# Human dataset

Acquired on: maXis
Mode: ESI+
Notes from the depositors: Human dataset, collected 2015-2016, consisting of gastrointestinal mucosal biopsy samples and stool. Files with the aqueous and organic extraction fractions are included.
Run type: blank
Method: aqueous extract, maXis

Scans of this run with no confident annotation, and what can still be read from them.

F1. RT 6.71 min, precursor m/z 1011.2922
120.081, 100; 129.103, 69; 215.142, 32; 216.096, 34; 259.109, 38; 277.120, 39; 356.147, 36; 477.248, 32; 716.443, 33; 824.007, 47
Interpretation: Unknown.

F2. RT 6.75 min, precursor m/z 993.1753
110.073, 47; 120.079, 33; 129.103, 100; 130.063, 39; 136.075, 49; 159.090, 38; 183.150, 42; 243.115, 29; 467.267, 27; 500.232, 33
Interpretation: No annotation.

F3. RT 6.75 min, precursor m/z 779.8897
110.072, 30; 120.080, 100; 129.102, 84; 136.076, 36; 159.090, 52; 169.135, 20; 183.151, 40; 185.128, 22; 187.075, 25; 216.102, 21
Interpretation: Low-mass fragments fit 136.076 C8H10NO+. Commonly read as 136.076 (tyrosine immonium), though other structures fit.

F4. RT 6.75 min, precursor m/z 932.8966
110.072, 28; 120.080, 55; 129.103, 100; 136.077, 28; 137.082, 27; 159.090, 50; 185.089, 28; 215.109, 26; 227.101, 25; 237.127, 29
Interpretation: No confident match or formula.

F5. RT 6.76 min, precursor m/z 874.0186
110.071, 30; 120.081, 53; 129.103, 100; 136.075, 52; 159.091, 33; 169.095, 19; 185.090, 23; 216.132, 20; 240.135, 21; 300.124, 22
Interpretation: No confident match or formula.

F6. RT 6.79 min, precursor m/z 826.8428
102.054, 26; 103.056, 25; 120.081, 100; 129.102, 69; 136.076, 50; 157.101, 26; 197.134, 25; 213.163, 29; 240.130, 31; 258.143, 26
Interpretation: Low-mass fragments fit 157.101 C12H13+, 102.054 C4H8NO2+.

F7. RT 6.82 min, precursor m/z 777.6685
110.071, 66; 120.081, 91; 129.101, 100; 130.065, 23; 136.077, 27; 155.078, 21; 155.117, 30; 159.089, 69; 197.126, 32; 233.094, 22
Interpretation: Low-mass fragments fit 130.065 C9H8N+. Commonly read as 130.065 (indole methylene), though other structures fit.

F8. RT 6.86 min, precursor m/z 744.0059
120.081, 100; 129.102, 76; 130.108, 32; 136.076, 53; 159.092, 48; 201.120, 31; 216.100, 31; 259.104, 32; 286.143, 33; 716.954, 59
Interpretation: Not annotated.

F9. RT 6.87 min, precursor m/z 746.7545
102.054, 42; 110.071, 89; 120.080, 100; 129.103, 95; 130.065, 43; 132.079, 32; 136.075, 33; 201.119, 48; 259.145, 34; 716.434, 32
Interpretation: Low-mass fragments fit 130.065 C9H8N+, 102.054 C4H8NO2+. Commonly read as 130.065 (indole methylene), though other structures fit.

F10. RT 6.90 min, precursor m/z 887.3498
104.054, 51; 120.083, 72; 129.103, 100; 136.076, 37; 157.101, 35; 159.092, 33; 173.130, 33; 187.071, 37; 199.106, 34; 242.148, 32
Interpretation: Low-mass fragments fit 157.101 C12H13+, 136.076 C8H10NO+. Commonly read as 136.076 (tyrosine immonium), though other structures fit.

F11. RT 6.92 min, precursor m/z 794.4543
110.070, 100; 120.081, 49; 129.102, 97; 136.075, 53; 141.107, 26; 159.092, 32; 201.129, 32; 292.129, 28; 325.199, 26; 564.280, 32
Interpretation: Unassigned.

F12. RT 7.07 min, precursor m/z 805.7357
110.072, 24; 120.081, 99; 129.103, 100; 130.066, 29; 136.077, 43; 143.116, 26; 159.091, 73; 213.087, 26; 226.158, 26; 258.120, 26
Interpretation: Not annotated.

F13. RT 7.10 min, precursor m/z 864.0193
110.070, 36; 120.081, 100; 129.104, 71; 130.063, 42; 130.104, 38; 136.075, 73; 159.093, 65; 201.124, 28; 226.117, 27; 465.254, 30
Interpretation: Unassigned.

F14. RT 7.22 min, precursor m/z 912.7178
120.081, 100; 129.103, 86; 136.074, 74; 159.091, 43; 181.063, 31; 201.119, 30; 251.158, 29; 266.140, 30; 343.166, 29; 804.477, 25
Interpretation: Unassigned.

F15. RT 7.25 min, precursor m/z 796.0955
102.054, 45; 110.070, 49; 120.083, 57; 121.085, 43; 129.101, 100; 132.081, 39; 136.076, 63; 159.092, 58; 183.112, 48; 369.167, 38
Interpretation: Low-mass fragments fit 132.081 C9H10N+, 121.085 C5H13O3+, 102.054 C4H8NO2+.

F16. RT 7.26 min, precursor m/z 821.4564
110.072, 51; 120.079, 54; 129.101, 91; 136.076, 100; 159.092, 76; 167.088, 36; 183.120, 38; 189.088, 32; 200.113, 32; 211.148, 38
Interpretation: No annotation.

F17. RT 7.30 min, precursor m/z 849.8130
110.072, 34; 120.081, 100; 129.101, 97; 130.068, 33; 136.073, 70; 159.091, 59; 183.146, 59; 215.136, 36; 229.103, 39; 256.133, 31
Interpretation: Not annotated.

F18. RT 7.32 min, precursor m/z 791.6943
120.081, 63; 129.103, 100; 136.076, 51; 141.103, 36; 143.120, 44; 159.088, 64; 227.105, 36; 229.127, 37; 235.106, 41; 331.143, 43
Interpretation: Unassigned.

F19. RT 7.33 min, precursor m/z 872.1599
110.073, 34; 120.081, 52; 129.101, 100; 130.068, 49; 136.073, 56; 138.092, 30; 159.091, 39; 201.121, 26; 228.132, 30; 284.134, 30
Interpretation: Low-mass fragments fit 138.092 C8H12NO+.

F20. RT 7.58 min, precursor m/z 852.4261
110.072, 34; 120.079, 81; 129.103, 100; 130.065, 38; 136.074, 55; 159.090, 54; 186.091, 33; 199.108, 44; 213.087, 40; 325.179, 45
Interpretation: Tentative composition C46H58N7O9+. Estimated probability 0.54.
Annotated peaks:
  325.179 C21H25O3+
  199.108 C9H15N2O3+
  186.091 C12H12NO+
  130.065 C9H8N+
  110.072 C5H8N3+

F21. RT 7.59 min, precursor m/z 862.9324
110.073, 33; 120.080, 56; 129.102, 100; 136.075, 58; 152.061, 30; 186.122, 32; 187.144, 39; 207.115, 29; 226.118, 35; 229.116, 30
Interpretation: Not annotated.

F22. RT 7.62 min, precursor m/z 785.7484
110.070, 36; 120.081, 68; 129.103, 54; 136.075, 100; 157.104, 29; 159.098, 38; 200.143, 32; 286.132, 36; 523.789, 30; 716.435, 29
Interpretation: Unassigned.

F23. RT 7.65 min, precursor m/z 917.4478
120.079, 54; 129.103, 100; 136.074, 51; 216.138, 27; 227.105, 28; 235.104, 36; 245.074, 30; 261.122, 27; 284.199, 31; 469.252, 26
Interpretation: No confident match or formula.

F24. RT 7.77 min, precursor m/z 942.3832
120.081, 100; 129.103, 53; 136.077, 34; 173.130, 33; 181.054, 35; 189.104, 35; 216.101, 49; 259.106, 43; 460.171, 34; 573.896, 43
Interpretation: Low-mass fragments fit 136.077 C8H10NO+. Commonly read as 136.077 (tyrosine immonium), though other structures fit.

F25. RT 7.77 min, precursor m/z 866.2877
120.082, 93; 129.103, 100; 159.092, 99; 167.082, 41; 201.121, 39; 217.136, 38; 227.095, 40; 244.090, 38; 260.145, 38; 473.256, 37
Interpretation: No annotation.

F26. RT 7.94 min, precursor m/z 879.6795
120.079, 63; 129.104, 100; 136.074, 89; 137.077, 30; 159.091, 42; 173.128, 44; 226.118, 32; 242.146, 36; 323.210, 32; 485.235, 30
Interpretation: No annotation.

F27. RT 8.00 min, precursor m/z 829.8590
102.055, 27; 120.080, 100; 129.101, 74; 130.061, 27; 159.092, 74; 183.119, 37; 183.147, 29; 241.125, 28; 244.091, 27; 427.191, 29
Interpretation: Low-mass fragments fit 102.055 C4H8NO2+.

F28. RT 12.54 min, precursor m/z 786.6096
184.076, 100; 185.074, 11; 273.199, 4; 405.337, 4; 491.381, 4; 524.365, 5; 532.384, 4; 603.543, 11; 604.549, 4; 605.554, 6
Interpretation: A weak lead: SM 38:4;O3, C43H81N2O7P, [M+NH4]+. Estimated probability 0.57.
Annotated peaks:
  184.076 C12H10NO+

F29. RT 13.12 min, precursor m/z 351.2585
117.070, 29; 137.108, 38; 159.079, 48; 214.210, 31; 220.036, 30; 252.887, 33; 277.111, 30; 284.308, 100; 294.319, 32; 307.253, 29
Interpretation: Low-mass fragments fit 137.108 C8H13N2+, 117.070 C9H9+.

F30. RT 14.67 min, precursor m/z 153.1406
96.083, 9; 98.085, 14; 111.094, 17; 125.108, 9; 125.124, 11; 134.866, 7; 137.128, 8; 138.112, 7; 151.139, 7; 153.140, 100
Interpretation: Precursor loses C3H6 to 111.094. Low-mass fragments fit 125.108 C7H13N2+.
